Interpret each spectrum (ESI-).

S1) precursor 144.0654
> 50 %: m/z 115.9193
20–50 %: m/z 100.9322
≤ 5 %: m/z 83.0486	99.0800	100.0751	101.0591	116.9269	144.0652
Likely inorganic or metal-containing ion. (p = 0.80). Elutes at 16.4 min. CE 21.5.

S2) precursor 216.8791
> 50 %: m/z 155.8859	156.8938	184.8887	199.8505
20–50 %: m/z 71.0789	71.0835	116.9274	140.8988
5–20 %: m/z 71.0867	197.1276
Likely inorganic or metal-containing ion. (p = 0.80) The spectrum may be mixed. Elutes at 16.4 min. CE 21.5.

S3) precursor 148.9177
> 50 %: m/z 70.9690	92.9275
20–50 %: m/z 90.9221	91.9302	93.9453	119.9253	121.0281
Likely inorganic or metal-containing ion. (p = 0.80). Elutes at 16.4 min. CE 21.5.

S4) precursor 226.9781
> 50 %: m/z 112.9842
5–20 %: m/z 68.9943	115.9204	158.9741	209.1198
Likely inorganic or metal-containing ion. This scan alone may not settle the call. (p = 0.78). Elutes at 16.4 min. CE 21.5.

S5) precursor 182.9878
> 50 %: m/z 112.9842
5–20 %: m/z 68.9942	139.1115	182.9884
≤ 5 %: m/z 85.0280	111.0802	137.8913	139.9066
Likely inorganic or metal-containing ion. This scan alone may not settle the call. (p = 0.78) The spectrum may be mixed. Elutes at 16.4 min. CE 21.5.

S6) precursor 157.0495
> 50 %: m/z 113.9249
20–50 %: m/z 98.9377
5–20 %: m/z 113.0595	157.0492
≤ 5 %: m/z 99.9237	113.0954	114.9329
Likely inorganic or metal-containing ion. (p = 0.80) The spectrum may be mixed. Elutes at 16.4 min. CE 21.5.

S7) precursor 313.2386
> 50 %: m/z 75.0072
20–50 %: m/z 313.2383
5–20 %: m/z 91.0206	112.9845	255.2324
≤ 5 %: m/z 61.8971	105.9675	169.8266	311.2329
Ion C18H33O4-, likely [M-H]- of C18H34O4; structure open. Much of the strong signal is not assigned to this ion. Elutes at 16.4 min. CE 21.5.

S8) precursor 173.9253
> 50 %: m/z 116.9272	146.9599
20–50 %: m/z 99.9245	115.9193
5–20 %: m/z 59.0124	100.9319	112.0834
Likely inorganic or metal-containing ion. (p = 0.80). Elutes at 16.4 min. CE 21.5.

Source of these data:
Organism: Solanum lycopersicum
MS platform: Thermo Q Exactive Plus Orbitrap
Sample: treatment: control (no waterlogging); extract: isopropanol/chloroform/methanol lipid extraction; method: C30 reversed phase, negative mode; strain: Moneymaker; material: roots; chromatography: Reversed phase; Thermo Accucore C30 (150 x 2.1mm,2.6um)
Study: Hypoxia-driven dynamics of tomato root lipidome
